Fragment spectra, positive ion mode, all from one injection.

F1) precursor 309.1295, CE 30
81.0336, 171 <C5H5O+>
82.0652, 53 <C5H8N+>
84.0446, 77 <C4H6NO+>
84.0809, 502 <C5H10N+>
96.0444, 77 <C5H6NO+>
97.0286, 171 <C5H5O2+>
110.0603, 138 <C6H8NO+>
111.0442, 67 <C6H7O2+>
128.0707, 778 <C6H10NO2+>
130.0501, 356 <C5H8NO3+>
130.0864, 376 <C6H12NO2+>
142.0499, 57 <C6H8NO3+>
147.0769, 75 <C5H11N2O3+>
147.1131, 95 <C6H15N2O2+>
157.0613, 44 <C6H9N2O3+>
208.0609, 355 <C10H10NO4+>
225.0868, 510 <C10H13N2O4+ (loss of CH8O4)>
225.1232, 999
226.0703, 53
237.0867, 47 <C11H13N2O4+ (loss of H8O4)>
238.0708, 88 <C11H12NO5+ (loss of H9NO3)>
255.1335, 90
256.0812, 92 <C11H14NO6+ (loss of 2 H2O + NH3)>
273.1078, 659 <C11H17N2O6+ (loss of 2 H2O)>
273.1443, 662
291.1182, 323 <C11H19N2O7+ (loss of H2O)>
291.1549, 361
309.1285, 112 <C11H21N2O8+ (precursor)>
Call: Ion C11H21N2O8+, likely [M+H]+ of C11H20N2O8; structure open. Class: Carboxylic acids and derivatives. (p = 0.99) The spectrum may be mixed. Eluted at 9.9 min.
Candidates for C11H20N2O8 [M+H]+, with the chance of each: NC(=O)CCC(NCC(=O)C(O)C(O)C(O)CO)C(=O)O: 0.48; none of these: 0.52

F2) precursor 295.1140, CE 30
70.0653, 525 <C4H8N+>
72.0808, 31
81.0338, 33
96.0444, 38
114.0552, 146 <C5H8NO2+>
115.0869, 50 <C5H11N2O+>
116.0708, 949 <C5H10NO2+>
128.0707, 70 <C6H10NO2+>
130.0499, 98 <C5H8NO3+>
133.0611, 47 <C4H9N2O3+>
133.0972, 77 <C5H13N2O2+>
144.0656, 133 <C6H10NO3+>
146.0814, 59 <C6H12NO3+>
162.0764, 119 <C6H12NO4+>
164.0916, 28
198.1122, 39
211.0725, 115 <C9H11N2O4+ (loss of CH8O4)>
211.1076, 242
214.0630, 37
241.1182, 60
242.1024, 103
249.1087, 29
259.0938, 108 <C10H15N2O6+ (loss of 2 H2O)>
259.1289, 999
260.1130, 89
277.1049, 30
277.1395, 428
295.1146, 98 <C10H19N2O8+ (precursor)>
Call: Ion C10H19N2O8+, likely [M+H]+ of C10H18N2O8; structure open. (p = 0.97) The spectrum may be mixed. Eluted at 10.0 min.

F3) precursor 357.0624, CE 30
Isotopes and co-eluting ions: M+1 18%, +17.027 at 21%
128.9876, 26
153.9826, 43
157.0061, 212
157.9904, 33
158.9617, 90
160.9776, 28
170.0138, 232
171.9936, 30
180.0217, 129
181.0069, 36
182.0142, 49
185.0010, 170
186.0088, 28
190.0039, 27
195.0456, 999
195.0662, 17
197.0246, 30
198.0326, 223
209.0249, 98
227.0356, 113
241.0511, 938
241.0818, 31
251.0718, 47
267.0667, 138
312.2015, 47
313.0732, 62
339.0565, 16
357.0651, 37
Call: Reads as iron adduct ion (FeC12H19N3O6+). (p = 0.92). Eluted at 10.0 min.

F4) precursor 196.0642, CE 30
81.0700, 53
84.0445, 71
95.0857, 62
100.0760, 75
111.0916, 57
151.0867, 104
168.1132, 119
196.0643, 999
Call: Tentative composition C6H14NO4S+. This scan alone may not settle the call. The spectrum may be mixed. Eluted at 10.0 min.

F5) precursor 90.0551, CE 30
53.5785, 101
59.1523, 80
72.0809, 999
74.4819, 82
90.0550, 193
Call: Composition C3H8NO2+; not identified further. This scan alone may not settle the call. Some main peaks are unassigned, so the spectrum may be mixed. Eluted at 10.0 min.

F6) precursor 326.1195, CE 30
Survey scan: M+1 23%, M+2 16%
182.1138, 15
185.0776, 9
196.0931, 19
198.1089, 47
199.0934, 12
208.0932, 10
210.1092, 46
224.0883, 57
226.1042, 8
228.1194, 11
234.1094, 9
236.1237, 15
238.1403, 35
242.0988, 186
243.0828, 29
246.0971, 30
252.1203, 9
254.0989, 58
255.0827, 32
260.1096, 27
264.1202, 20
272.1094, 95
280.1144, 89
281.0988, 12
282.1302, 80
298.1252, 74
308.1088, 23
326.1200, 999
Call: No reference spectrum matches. Ranked ion formulas (unconfirmed): C10H20N3O9+ (score 0.51, explains 94%). Top candidate: [M+H]+ of C10H19N3O9. If C10H20N3O9+: main product ions: 308.1088 C10H18N3O8+, 298.1252 C9H20N3O8+, 282.1302 C9H20N3O7+, 281.0988 C9H17N2O8+, 280.1144 C9H18N3O7+, 272.1094 C7H18N3O8+, 264.1202 C9H18N3O6+, 260.1096 C6H18N3O8+, 255.0827 C7H15N2O8+, 254.0989 C7H16N3O7+, 243.0828 C6H15N2O8+, 242.0988 C6H16N3O7+, 238.1403 C8H20N3O5+, 236.1237 C8H18N3O5+, 234.1094 C8H16N3O5+, 228.1194 C6H18N3O6+, 226.1042 C6H16N3O6+, 224.0883 C6H14N3O6+, 210.1092 C6H16N3O5+, 208.0932 C6H14N3O5+, 199.0934 C5H15N2O6+, 198.1089 C5H16N3O5+, 196.0931 C5H14N3O5+, 185.0776 C4H13N2O6+, 182.1138 C5H16N3O4+. Neutral losses: H2O to 308.1088, CO to 298.1252, CO2 to 282.1302, CH2O2 to 280.1144. Eluted at 10.0 min.

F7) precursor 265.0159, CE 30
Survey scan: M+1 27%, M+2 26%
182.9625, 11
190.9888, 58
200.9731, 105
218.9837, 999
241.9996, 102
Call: Reads as metal adduct ion. (p = 0.66). Eluted at 10.0 min.

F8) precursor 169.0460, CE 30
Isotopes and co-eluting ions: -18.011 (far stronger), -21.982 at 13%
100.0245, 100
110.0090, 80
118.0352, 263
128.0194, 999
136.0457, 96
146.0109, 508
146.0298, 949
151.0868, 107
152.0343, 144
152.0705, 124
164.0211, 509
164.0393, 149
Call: Reads as magnesium adduct ion (MgC5H9N2O3+). (p = 0.69). Eluted at 10.0 min.

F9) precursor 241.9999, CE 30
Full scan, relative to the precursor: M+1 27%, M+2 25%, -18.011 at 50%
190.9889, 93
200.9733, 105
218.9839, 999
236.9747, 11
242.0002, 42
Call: Reads as inorganic or metal-containing ion. (p = 0.80). Eluted at 10.0 min.

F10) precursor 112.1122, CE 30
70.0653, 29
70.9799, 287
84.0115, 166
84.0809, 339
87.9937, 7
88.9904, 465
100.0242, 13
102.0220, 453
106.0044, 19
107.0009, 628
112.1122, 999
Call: Composition C7H14N+; not identified further. This scan alone may not settle the call. Some main peaks are unassigned, so the spectrum may be mixed. The spectrum may be mixed. Eluted at 10.0 min.

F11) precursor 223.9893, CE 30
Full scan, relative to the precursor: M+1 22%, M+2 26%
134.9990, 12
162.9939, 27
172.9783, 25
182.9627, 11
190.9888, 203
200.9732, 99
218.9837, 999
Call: Reads as metal adduct ion. (p = 0.58). Eluted at 10.0 min.

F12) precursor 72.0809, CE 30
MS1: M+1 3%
55.0546, 24 <C4H7+ (loss of NH3)>
57.0576, 6
72.0809, 999 <C4H10N+ (precursor)>
Call: Composition C4H10N+; not identified further. Possibly formed in the source. (p = 1.00). Eluted at 10.0 min.

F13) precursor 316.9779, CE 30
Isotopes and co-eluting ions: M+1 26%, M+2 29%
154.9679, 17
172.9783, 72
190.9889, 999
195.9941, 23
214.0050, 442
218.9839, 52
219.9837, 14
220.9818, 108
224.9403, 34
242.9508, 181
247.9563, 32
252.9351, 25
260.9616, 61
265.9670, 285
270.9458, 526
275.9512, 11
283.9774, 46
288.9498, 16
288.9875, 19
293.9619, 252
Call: Reads as inorganic or metal-containing ion. (p = 0.80). Eluted at 10.0 min.

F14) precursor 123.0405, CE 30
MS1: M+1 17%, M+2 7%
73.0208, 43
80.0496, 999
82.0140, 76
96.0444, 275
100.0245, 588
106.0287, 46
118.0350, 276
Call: Reads as magnesium adduct ion (MgC4H7N2O+). This scan alone may not settle the call. (p = 0.88). Eluted at 10.0 min.

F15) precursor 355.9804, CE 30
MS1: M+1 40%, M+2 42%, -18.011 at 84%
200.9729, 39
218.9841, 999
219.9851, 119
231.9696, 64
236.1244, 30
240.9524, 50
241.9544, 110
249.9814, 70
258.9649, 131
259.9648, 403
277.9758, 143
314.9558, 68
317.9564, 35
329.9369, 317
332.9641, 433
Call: Reads as inorganic or metal-containing ion. (p = 0.80). Eluted at 10.1 min.

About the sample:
Organism: Arabidopsis thaliana
Mass spectrometer: Thermo Q Exactive HF hybrid Orbitrap
Method: HILIC amide, positive mode
Material: plant tissue
Title: Arabidopsis Nit1 knockout metabolomics
